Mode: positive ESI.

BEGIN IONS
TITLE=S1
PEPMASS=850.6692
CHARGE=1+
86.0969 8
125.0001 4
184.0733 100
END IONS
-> Probably PC O-42:5, C50H92NO7P, as [M+H]+. Retention 11.5 min.
Fragment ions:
- 86.0969 C5H12N+
- 184.0733 C5H15NO4P+

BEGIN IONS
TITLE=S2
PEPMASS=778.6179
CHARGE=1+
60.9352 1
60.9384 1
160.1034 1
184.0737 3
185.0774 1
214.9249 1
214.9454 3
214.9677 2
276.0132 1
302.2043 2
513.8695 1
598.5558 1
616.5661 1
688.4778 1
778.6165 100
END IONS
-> Losses from the precursor: C6H10O5 to 616.5661, C6H12O6 to 598.5558. Retention 11.4 min.

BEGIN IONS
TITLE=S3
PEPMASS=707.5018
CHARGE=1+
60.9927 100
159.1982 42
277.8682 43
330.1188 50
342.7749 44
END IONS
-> The ion is C43H72KO5+. Another ion of the same compound would help confirm this. Much of the strong signal is not assigned to this ion. Retention 11.4 min.

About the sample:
Organism: Mus musculus
Acquired on: Thermo Q Exactive HF-X Orbitrap
Study design: Mice carrying the p53 K316P mutation, which shifts p53 toward the cytoplasm, show higher liver lipid levels. Liver lipidomics compared four wild type and four K316P mutant mice to probe the mechanism.
Run details: extract: water/methanol/MTBE liquid-liquid partition; strain: C57BL/6J; method: reversed phase C18 lipidomics, positive/negative switching; genotype: wild type; material: liver
Study: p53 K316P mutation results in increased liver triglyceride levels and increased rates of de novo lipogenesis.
